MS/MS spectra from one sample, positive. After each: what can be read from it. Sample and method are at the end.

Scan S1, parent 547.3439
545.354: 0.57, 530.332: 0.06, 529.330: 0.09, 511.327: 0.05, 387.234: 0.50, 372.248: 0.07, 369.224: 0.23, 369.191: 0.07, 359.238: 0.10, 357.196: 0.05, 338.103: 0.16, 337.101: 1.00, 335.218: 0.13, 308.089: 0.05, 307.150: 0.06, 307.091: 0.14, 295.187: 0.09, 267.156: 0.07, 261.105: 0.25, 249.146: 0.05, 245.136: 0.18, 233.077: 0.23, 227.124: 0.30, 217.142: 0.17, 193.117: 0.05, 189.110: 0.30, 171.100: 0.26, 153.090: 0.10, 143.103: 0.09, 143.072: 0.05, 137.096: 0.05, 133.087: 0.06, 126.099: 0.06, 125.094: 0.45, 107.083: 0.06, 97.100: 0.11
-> Tentative composition C28H51O10+. A better scan would help confirm this. Confidence 0.73. RT = 5.6 min.
Peaks: 97.100 C7H13+; 125.094 C8H13O+; 133.087 C6H13O3+; 137.096 C9H13O+; 153.090 C9H13O2+; 171.100 C9H15O3+; 189.110 C9H17O4+; 217.142 C11H21O4+; 227.124 C12H19O4+; 245.136 C12H21O5+; 249.146 C15H21O3+; 267.156 C15H23O4+; 295.187 C17H27O4+; 359.238 C19H35O6+; 369.224 C20H33O6+; 387.234 C20H35O7+; 511.327 C28H47O8+ loss of 2 H2O; 529.330 C28H49O9+ loss of H2O

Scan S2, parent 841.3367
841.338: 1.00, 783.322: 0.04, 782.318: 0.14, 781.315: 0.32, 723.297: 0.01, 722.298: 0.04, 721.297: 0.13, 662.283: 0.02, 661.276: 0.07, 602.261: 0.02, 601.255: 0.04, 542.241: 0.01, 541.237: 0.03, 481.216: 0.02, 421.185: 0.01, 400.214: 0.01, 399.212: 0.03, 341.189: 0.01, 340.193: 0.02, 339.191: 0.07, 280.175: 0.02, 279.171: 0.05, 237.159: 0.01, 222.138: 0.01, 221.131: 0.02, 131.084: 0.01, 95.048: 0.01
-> Neutral losses: C2H4O2 to 781.315, C6H12O6 to 661.276. RT = 5.7 min

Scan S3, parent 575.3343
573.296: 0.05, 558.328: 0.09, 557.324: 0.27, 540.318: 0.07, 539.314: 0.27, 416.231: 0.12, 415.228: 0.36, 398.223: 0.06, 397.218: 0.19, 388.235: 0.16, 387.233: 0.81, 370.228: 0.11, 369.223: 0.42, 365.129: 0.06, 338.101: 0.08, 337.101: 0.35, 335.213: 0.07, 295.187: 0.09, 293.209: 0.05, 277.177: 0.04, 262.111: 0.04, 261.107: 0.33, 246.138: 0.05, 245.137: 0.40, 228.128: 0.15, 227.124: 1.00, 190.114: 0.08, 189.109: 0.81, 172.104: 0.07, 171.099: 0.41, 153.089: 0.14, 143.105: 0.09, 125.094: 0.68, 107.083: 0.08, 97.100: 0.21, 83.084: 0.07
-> Neutral losses: H2O to 557.324, 2 H2O to 539.314. Tentative formulas, best first: C29H52O9P+ (100% of fragment height); C31H47N2O8+ (97% of fragment height). The first would be C29H51O9P as [M+H]+. Assuming C29H52O9P+: main product ions: 557.324 C29H50O8P+, 369.223 C20H33O6+, 337.101 C13H22O8P+, 295.187 C17H27O4+, 293.209 C18H29O3+, 277.177 C17H25O3+, 261.107 C8H22O7P+, 245.137 C12H21O5+, 227.124 C12H19O4+, 189.109 C9H17O4+, 171.099 C9H15O3+, 153.089 C9H13O2+, 143.105 C8H15O2+, 125.094 C8H13O+, 97.100 C7H13+, 83.084 C6H11+. RT = 5.7 min

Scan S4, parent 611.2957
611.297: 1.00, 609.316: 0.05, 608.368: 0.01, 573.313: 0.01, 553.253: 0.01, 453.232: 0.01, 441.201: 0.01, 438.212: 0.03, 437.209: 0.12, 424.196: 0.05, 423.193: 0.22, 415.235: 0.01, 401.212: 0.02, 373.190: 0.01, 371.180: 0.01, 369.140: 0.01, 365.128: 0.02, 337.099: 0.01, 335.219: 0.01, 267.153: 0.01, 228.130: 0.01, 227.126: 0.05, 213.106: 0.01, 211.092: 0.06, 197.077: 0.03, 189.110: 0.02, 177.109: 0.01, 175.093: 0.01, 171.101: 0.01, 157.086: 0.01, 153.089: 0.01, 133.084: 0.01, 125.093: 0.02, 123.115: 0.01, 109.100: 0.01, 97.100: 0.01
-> Tentative composition C29H48NaO12+. RT = 5.6 min.
Peaks: 125.093 C6H14NaO+; 157.086 C8H13O3+; 171.101 C9H15O3+; 189.110 C9H17O4+; 197.077 C8H14NaO4+; 211.092 C9H16NaO4+; 267.153 C13H24NaO4+; 369.140 C14H25O11+; 423.193 C20H32NaO8+; 437.209 C21H34NaO8+; 611.297 C29H48NaO12+ precursor

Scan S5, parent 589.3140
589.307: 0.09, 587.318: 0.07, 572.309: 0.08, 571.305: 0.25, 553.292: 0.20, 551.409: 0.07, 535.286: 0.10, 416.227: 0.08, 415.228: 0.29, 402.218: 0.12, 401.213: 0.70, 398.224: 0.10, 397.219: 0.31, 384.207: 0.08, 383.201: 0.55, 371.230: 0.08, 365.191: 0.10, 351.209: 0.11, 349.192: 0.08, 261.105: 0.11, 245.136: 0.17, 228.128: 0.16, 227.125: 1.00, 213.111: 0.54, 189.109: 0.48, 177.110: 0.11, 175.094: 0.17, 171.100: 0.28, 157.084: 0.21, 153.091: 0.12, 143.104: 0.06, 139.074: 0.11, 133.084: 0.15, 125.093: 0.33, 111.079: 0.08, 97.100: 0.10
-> Neutral losses: H2O to 571.305, 2 H2O to 553.292. Small ions: 97.100 C7H13+. RT = 5.7 min

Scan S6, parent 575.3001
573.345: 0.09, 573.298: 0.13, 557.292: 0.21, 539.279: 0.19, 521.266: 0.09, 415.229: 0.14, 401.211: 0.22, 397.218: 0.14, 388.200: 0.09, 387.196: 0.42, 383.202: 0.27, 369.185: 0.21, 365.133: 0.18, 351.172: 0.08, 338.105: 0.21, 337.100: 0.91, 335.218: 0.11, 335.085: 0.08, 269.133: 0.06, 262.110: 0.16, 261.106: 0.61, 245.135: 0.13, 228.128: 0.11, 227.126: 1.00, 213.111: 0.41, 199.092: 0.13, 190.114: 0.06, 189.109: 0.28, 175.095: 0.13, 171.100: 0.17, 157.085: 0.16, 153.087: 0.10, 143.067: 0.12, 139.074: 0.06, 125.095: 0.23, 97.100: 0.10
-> Tentative composition C28H47O12+. RT = 5.4 min.
Peaks: 97.100 C7H13+; 125.095 C8H13O+; 139.074 C8H11O2+; 157.085 C8H13O3+; 171.100 C9H15O3+; 175.095 C8H15O4+; 189.109 C9H17O4+; 213.111 C11H17O4+; 227.126 C12H19O4+; 245.135 C12H21O5+; 269.133 C21H17+; 335.218 C20H31O4+; 369.185 C19H29O7+; 383.202 C20H31O7+; 387.196 C19H31O8+; 397.218 C21H33O7+; 401.211 C20H33O8+; 415.229 C21H35O8+; 521.266 C28H41O9+ loss of 3 H2O; 539.279 C28H43O10+ loss of 2 H2O; 557.292 C28H45O11+ loss of H2O

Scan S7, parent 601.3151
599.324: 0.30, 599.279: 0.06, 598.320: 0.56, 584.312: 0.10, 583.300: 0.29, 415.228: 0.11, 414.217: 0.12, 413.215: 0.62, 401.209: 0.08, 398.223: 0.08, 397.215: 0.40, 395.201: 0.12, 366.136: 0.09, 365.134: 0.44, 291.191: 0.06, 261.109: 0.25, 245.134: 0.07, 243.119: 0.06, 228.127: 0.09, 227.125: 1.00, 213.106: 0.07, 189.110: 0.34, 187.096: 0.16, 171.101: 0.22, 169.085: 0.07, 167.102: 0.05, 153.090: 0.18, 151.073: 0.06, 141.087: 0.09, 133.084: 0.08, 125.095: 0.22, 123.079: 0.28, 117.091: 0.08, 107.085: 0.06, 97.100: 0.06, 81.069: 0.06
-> C30H49O12+; most likely C30H48O12 as [M+H]+. No structure assigned. A better scan would help confirm this. Confidence 0.75. RT = 5.7 min.
Peaks: 81.069 C6H9+; 97.100 C7H13+; 107.085 C8H11+; 117.091 C6H13O2+; 123.079 C8H11O+; 125.095 C8H13O+; 133.084 C6H13O3+; 151.073 C9H11O2+; 153.090 C9H13O2+; 169.085 C9H13O3+; 171.101 C9H15O3+; 187.096 C9H15O4+; 189.110 C9H17O4+; 227.125 C12H19O4+; 243.119 C12H19O5+; 245.134 C19H17+; 261.109 C15H17O4+; 291.191 C18H27O3+; 395.201 C21H31O7+; 413.215 C21H33O8+; 415.228 C21H35O8+

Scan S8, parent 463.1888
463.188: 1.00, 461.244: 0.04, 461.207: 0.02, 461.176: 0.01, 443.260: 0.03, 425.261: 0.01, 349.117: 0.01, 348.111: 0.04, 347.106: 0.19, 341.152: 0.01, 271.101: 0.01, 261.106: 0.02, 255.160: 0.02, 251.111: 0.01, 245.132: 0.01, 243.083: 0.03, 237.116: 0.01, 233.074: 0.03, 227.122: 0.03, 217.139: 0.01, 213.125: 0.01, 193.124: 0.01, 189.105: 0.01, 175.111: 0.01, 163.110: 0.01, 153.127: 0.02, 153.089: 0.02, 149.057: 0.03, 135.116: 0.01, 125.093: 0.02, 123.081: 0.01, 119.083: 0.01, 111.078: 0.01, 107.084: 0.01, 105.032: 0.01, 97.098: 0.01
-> Tentative composition C22H32NaO9+. A better scan would help confirm this. Confidence 0.69. RT = 5.4 min.
Peaks: 111.078 C5H12NaO+; 123.081 C8H11O+; 125.093 C6H14NaO+; 149.057 C7H10NaO2+; 153.127 C10H17O+; 175.111 C12H15O+; 227.122 C10H20NaO4+; 251.111 C10H19O7+; 255.160 C14H23O4+; 261.106 C13H18NaO4+; 271.101 C9H19O9+; 347.106 C16H20NaO7+; 463.188 C22H32NaO9+ precursor

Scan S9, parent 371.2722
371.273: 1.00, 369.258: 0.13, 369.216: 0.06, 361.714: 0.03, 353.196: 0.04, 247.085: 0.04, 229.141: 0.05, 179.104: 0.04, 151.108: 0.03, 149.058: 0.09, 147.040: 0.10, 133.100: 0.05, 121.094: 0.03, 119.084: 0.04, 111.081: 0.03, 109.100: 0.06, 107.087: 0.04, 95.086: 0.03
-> Small ions: 107.087 C8H11+, 95.086 C7H11+. RT = 5.6 min

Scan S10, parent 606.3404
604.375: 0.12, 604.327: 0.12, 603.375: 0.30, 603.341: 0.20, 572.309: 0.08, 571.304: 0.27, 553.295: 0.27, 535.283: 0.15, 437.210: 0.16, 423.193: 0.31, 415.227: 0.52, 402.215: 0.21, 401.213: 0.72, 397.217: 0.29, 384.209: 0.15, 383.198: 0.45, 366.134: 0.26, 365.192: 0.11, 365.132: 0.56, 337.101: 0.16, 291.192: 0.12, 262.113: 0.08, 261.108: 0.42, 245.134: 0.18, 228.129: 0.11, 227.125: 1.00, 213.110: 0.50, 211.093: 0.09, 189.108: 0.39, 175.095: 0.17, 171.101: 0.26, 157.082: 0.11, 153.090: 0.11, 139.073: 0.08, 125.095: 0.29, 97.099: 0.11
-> Neutral losses: H2O + NH3 to 571.304. Small ions: 97.099 C7H13+. RT = 5.6 min

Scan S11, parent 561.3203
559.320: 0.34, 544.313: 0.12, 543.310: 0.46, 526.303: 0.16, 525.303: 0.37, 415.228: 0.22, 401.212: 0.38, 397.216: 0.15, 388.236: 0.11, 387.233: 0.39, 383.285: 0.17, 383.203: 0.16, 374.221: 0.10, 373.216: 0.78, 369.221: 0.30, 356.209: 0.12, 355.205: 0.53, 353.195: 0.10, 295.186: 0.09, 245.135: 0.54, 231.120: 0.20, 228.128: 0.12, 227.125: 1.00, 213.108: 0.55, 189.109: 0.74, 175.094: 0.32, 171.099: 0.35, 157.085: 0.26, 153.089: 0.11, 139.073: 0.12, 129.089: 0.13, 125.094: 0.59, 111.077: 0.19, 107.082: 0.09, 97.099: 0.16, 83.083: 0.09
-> Tentative composition C28H49O11+. RT = 5.5 min.
Peaks: 97.099 C7H13+; 125.094 C8H13O+; 129.089 C7H13O2+; 139.073 C8H11O2+; 153.089 C9H13O2+; 157.085 C8H13O3+; 171.099 C9H15O3+; 175.094 C8H15O4+; 189.109 C9H17O4+; 227.125 C12H19O4+; 231.120 C11H19O5+; 245.135 C12H21O5+; 295.186 C17H27O4+; 353.195 C19H29O6+; 373.216 C19H33O7+; 383.203 C20H31O7+; 387.233 C20H35O7+; 397.216 C21H33O7+; 401.212 C20H33O8+; 415.228 C21H35O8+; 525.303 C28H45O9+ loss of 2 H2O; 543.310 C28H47O10+ loss of H2O

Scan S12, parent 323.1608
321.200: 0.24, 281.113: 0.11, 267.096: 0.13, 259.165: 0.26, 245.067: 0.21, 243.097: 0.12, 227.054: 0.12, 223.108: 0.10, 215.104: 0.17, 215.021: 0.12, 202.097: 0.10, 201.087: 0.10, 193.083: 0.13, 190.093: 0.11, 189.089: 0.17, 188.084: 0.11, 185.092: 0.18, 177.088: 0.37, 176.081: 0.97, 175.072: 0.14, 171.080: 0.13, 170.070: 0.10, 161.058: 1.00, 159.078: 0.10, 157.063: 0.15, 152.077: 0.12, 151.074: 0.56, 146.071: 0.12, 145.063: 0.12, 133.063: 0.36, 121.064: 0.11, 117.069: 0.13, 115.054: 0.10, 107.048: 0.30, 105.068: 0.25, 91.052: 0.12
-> Tentative composition C21H23O3+. A better scan would help confirm this. Confidence 0.76. RT = 5.8 min.
Peaks: 105.068 C8H9+; 107.048 C7H7O+; 115.054 C9H7+; 117.069 C9H9+; 121.064 C8H9O+; 133.063 C9H9O+; 145.063 C10H9O+; 151.074 C9H11O2+; 157.063 C11H9O+; 161.058 C10H9O2+; 171.080 C12H11O+; 189.089 C12H13O2+; 193.083 C11H13O3+; 215.104 C14H15O2+; 281.113 C18H17O3+ loss of C3H6

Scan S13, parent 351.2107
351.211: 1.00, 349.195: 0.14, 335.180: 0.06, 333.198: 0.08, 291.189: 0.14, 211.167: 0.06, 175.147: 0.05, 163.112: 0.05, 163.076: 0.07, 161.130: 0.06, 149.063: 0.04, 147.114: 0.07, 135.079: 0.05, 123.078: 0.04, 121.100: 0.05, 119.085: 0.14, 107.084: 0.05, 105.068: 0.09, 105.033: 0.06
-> Tentative composition C18H32NaO5+. A better scan would help confirm this. Confidence 0.69. RT = 5.5 min.
Peaks: 119.085 C9H11+; 163.076 C10H11O2+; 163.112 C11H15O+; 291.189 C16H28NaO3+ loss of C2H4O2; 335.180 C17H28NaO5+ loss of CH4; 351.211 C18H32NaO5+ precursor

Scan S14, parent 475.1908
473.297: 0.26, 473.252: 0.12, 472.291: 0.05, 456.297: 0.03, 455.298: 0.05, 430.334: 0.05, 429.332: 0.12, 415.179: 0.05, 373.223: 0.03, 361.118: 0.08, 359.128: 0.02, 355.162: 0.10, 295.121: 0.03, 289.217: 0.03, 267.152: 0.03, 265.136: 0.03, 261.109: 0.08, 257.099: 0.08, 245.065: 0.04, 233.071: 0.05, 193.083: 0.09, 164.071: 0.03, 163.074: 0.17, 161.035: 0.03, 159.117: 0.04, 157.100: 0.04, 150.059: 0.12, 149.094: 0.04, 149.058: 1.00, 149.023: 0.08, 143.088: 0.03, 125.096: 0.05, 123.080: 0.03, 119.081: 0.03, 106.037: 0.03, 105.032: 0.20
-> C25H31O9+; most likely C25H30O9 as [M+H]+. No structure assigned. Class: Benzene and substituted derivatives. This ion alone may not settle the call. Confidence 0.79. RT = 5.7 min.
Peaks: 105.032 C7H5O+; 125.096 C8H13O+; 149.023 C8H5O3+; 149.058 C9H9O2+; 149.094 C10H13O+; 159.117 C12H15+; 163.074 C10H11O2+; 245.065 C10H13O7+; 257.099 C12H17O6+; 261.109 C15H17O4+

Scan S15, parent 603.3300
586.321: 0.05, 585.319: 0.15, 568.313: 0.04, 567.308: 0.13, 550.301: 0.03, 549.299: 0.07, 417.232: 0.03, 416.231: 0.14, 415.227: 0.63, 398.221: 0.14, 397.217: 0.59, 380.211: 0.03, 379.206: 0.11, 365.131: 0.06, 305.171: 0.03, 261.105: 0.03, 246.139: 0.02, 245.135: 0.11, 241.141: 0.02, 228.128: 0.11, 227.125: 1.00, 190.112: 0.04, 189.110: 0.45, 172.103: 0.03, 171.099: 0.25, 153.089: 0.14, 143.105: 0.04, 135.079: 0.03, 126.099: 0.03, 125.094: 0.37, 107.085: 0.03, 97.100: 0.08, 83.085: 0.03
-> Tentative composition C30H49O12+. What was isolated is the M+2 isotope of that ion. Confidence 0.64. RT = 5.8 min

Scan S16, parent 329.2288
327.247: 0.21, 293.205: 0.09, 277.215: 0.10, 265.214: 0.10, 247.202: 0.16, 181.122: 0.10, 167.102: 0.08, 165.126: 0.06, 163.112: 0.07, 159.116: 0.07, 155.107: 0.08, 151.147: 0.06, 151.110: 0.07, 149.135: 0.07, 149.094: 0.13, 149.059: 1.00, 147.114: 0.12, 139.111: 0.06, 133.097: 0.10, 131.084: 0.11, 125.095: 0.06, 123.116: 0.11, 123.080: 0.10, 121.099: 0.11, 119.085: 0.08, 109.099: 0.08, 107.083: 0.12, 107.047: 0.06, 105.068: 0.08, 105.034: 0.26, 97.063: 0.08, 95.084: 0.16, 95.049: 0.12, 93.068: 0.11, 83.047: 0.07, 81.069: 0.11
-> Tentative composition C18H33O5+. This ion alone may not settle the call. Confidence 0.89. RT = 5.7 min.
Peaks: 81.069 C6H9+; 93.068 C7H9+; 95.049 C6H7O+; 95.084 C7H11+; 97.063 C6H9O+; 105.034 C7H5O+; 105.068 C8H9+; 107.047 C7H7O+; 109.099 C8H13+; 119.085 C9H11+; 121.099 C9H13+; 123.080 C8H11O+; 123.116 C9H15+; 125.095 C8H13O+; 131.084 C10H11+; 139.111 C9H15O+; 149.059 C9H9O2+; 149.094 C10H13O+; 151.110 C10H15O+; 151.147 C11H19+; 155.107 C9H15O2+; 159.116 C12H15+; 163.112 C11H15O+; 165.126 C11H17O+; 181.122 C11H17O2+; 265.214 C17H29O2+ loss of CH2O2 + H2O

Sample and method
Source: Homo sapiens
Acquired on: maXis
Preparation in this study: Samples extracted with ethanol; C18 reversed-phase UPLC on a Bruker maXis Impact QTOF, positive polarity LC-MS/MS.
Method: C18 RP-UPLC maXis Impact positive mode
Clinical group: healthy late preterm infant
Material: skin swab
Accession: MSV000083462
